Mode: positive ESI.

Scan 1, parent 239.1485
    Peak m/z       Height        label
      89.060          999    C4H9O2+
     123.080           60    C8H11O+
     133.086          480
     177.112           69 C8H17O4+ (loss of C2H6O2)
     179.070           85
     181.086           62
     194.946          135
     195.126          296
     217.959          133
     221.080           62
Result: [M+H]+ of C10H22O6; a weak lead is pentaethylene glycol, OCCOCCOCCOCCOCCO or something close to it. A better scan would help confirm this. (p = 0.54). It comes off at 77 s.
Chance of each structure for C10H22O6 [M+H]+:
pentaethylene glycol, OCCOCCOCCOCCOCCO, p=47%
2-[2-[1-[2-(2-hydroxyethoxy)ethoxy]ethoxy]ethoxy]ethanol, CC(OCCOCCO)OCCOCCO, p=4%
other, p=49%

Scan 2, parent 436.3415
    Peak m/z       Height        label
     140.069          108
     149.023          999    C8H5O3+
     150.028           71
     151.040           51
     167.036          180
     303.092           50
     306.161           48
     344.943           57
     370.960           52
     414.989           69
Result: The ion is C26H46NO4+. A better scan would help confirm this. (p = 0.90). It comes off at 77 s.
Chance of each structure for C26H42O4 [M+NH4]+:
Dinonyl phthalate, CCCCCCCCCOC(=O)c1ccccc1C(=O)OCCCCCCCCC, p=13%
2-octadecoxycarbonylbenzoic acid, CCCCCCCCCCCCCCCCCCOC(=O)c1ccccc1C(=O)O, p=6%
2-(16-methylheptadecan-7-yloxycarbonyl)benzoic acid, CCCCCCC(CCCCCCCCC(C)C)OC(=O)c1ccccc1C(=O)O, p=5%
2-(2-methylheptadecan-4-yloxycarbonyl)benzoic acid, CCCCCCCCCCCCCC(CC(C)C)OC(=O)c1ccccc1C(=O)O, p=4%
Octyl decyl phthalate, CCCCCCCCCCOC(=O)c1ccccc1C(=O)OCCCCCCCC, p=3%
other, p=69%

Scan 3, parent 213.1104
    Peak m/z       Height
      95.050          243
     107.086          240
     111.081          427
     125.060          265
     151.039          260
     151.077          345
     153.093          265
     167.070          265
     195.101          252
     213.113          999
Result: Low-mass fragments fit 125.060 C7H9O2+. It comes off at 78 s.

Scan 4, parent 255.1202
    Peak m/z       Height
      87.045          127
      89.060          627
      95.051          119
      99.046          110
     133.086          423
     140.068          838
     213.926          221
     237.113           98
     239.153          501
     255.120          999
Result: Tentative composition C11H20NaO5+. The call may need more than this one scan. It comes off at 78 s.

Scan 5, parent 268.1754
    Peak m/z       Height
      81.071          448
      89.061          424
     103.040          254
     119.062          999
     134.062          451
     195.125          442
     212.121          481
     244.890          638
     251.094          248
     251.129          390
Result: Tentative composition C11H26NO6+. A better scan would help confirm this. It comes off at 78 s.

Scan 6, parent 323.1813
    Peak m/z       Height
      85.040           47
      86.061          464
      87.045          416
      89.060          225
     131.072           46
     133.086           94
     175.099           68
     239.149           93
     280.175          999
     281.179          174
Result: Losses from the precursor: HNCO to 280.175. Tentative formulas, best first: C13H27N2O7+ 0.75. If C13H27N2O7+: main product ions: 280.175 C12H26NO6+, 239.149 C10H23O6+, 89.060 C4H9O2+, 87.045 C4H7O2+, 86.061 C4H8NO+, 85.040 C3H5N2O+. It comes off at 79 s.

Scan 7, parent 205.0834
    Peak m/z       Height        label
     123.082           48
     146.060           87
     147.042          767 C7H8NaO2+ (loss of C3H6O)
     147.082           46
     148.047           67
     149.096          110
     163.942           49
     178.050           81
     188.070          130
     205.083          999 C10H14NaO3+ (precursor)
Result: Likely formula C10H14O3 ([M+Na]+, ion C10H14NaO3+). A better scan would help confirm this. (p = 0.79). It comes off at 79 s.

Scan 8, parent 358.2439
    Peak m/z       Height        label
      89.060          570    C4H9O2+
     101.061          320
     102.092          999
     123.117          216     C9H15+
     133.086          381
     140.070          139
     145.086          228   C7H13O3+
     211.184          155
     313.185          751 C13H29O8+ (loss of C2H7N)
     314.194          149
Result: Tentative composition C15H36NO8+. A better scan would help confirm this. (p = 0.76). It comes off at 81 s.

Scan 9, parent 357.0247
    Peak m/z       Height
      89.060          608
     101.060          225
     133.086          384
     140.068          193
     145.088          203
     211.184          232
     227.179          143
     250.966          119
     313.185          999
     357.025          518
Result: Tentative composition C12H14NaO9S+. Another ion of the same compound would help confirm this. It comes off at 81 s.

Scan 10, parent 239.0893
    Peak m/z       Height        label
      89.060          999    C4H9O2+
     133.086          534
     179.070          178 C10H11O3+ (loss of H5NaO2)
     181.088          137
     193.086          129
     194.944          212
     195.125          264
     217.959          207
     221.084          192
     239.089          778 C10H16NaO5+ (precursor)
Result: Likely formula C10H16O5 ([M+Na]+, ion C10H16NaO5+). A better scan would help confirm this. (p = 0.87). It comes off at 81 s.

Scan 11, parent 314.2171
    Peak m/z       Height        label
      87.045          999    C4H7O2+
     131.070          209   C6H11O3+
     149.060          159    C9H9O2+
     159.065           59   C7H11O4+
     175.096           72
     176.092           72
     216.123          239 C10H18NO4+ (loss of C3H14O3)
     219.122          412 C10H19O5+ (loss of C3H13NO2)
     220.126           62
     237.133          244 C10H21O6+ (loss of C3H11NO)
Result: Tentative composition C13H32NO7+. Another ion of the same compound would help confirm this. (p = 0.85). It comes off at 82 s.

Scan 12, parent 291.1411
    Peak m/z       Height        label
     123.044           73    C7H7O2+
     139.039          114    C7H7O3+
     147.044           29
     151.075           10
     165.055           35
     207.066           16
     259.115          999 C10H20NaO6+ (loss of CH4O)
     260.118          133
     261.120           14
     291.141          598 C11H24NaO7+ (precursor)
Result: Tentative composition C11H24NaO7+. Another ion of the same compound would help confirm this. (p = 0.57). It comes off at 82 s.

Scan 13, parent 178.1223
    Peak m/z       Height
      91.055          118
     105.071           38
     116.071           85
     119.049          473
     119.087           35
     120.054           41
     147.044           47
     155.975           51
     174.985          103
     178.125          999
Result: Losses from the precursor: C3H9N to 119.049. Low-mass fragments fit 91.055 C7H7+. Possible markers: 91.055 (benzyl or tropylium). It comes off at 83 s.

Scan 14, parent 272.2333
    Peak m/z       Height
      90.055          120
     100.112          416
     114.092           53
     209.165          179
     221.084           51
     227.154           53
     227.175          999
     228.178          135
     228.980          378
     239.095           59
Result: Losses from the precursor: C2H7N to 227.175. Low-mass fragments fit 114.092 C6H12NO+, 100.112 C6H14N+, 90.055 C3H8NO2+. It comes off at 83 s.

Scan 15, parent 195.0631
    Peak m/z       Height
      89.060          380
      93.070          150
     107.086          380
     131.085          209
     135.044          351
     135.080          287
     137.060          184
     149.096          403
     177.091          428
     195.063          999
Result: The ion is C8H12NaO4+. Another ion of the same compound would help confirm this. It comes off at 84 s.

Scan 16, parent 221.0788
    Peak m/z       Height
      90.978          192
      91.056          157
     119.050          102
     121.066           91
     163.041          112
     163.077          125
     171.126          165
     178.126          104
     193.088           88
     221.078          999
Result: Tentative composition C10H14NaO4+. A better scan would help confirm this. It comes off at 84 s.

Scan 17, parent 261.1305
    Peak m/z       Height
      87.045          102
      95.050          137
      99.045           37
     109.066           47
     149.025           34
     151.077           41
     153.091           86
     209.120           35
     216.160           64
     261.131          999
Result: Low-mass fragments fit 95.050 C6H7O+. It comes off at 85 s.

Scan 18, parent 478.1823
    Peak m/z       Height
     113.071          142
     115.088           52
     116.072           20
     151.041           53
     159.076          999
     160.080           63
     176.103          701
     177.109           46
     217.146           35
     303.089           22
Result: Low-mass fragments fit 159.076 C6H11N2O3+, 113.071 C5H9N2O+. It comes off at 85 s.

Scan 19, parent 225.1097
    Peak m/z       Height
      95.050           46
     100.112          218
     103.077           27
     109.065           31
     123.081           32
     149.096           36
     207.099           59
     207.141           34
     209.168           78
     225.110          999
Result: Tentative composition C10H18NaO4+. It comes off at 85 s.

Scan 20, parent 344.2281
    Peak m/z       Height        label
      87.045          999    C4H7O2+
      89.061           72
     102.092          128
     131.072           66
     157.088           68
     175.096          507   C8H15O4+
     175.121           74
     263.148          190 C12H23O6+ (loss of C2H11NO2)
     264.154           50
     326.223           54
Result: Likely heptaethylene glycol, OCCOCCOCCOCCOCCOCCOCCO (C14H30O8, [M+NH4]+). A better scan would help confirm this. (p = 0.72). It comes off at 86 s.
Chance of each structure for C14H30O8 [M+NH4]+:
heptaethylene glycol, OCCOCCOCCOCCOCCOCCOCCO, p=72%
other, p=28%

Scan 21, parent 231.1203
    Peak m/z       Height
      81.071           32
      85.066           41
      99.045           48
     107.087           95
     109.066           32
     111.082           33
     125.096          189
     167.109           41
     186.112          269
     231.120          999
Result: The ion is C9H20NaO5+. Another ion of the same compound would help confirm this. It comes off at 86 s.

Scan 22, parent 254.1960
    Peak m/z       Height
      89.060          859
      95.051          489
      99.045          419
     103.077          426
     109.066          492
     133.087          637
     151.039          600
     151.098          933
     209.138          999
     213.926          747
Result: Tentative composition C11H28NO5+. A better scan would help confirm this. It comes off at 86 s.

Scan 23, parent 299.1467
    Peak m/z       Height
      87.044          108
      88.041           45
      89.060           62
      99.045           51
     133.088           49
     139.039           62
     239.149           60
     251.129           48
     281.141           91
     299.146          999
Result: The ion is C13H24NaO6+. A better scan would help confirm this. It comes off at 87 s.

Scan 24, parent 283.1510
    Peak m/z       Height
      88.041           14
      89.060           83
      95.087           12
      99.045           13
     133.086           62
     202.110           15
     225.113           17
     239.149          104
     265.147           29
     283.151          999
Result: Tentative composition C13H24NaO5+. A better scan would help confirm this. It comes off at 87 s.

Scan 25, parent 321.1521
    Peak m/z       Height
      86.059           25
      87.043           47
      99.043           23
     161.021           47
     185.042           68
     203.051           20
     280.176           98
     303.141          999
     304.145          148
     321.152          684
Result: Losses from the precursor: H2O to 303.141. It comes off at 88 s.

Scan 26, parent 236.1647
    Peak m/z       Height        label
      87.045           68    C4H7O2+
      91.055          740      C7H7+
      92.059           48
      95.050           78     C6H7O+
     101.060           78    C5H9O2+
     144.102          232 C7H14NO2+ (loss of C7H8)
     190.125          125
     201.925           51
     213.922          242
     236.164          999 C14H22NO2+ (precursor)
Result: Likely formula C14H21NO2 ([M+H]+, ion C14H22NO2+). (p = 0.77). It comes off at 89 s.

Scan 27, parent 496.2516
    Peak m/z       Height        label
      89.060          999    C4H9O2+
     125.002          287
     133.086          773
     134.090           46
     169.028          140
     177.115          183 C11H15NO+•
     257.081           53
     297.136          120
     451.194          931 C18H36KO10+ (loss of C2H7N)
     452.197          233
Result: Tentative composition C20H43KNO10+. Another ion of the same compound would help confirm this. (p = 0.57). It comes off at 90 s.

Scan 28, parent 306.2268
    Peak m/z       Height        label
      99.044          188    C5H7O2+
     101.060          255    C5H9O2+
     111.082          141
     143.106          247   C8H15O2+
     149.096          328   C10H13O+
     207.138          999 C13H19O2+ (loss of C2H13NO3)
     208.145          158
     225.148          908 C13H21O3+ (loss of C2H11NO2)
     226.155          167
     227.089          264
Result: Tentative composition C15H32NO5+. The call may need more than this one scan. (p = 0.55). It comes off at 91 s.

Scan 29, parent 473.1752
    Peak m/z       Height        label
     140.068          216
     217.108          150  C10H17O5+
     243.124          140
     261.130          337 C10H22NaO6+
     279.065          134
     305.162          110
     323.086          235 C10H21NaO8P+
     349.183          414 C14H30NaO8+
     411.146          146
     473.175          999 C16H35NaO12P+ (precursor)
Result: Likely formula C16H35O12P ([M+Na]+, ion C16H35NaO12P+). (p = 0.79). It comes off at 91 s.
Chance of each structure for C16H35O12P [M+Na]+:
O=P(O)(O)OCCOCCOCCOCCOCCOCCOCCOCCO (in silico), p=14%
other, p=86%

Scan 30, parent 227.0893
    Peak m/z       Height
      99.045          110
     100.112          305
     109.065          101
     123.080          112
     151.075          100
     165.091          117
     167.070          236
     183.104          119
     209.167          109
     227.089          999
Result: Low-mass fragments fit 99.045 C5H7O2+. It comes off at 93 s.

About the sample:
Listed for the study as a whole: Homo sapiens, environmental samples
Acquired on: Orbitrap (Q-Exactive)
Study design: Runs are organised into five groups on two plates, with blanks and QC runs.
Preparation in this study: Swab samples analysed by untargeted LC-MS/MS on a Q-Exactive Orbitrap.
Sample: material: swab
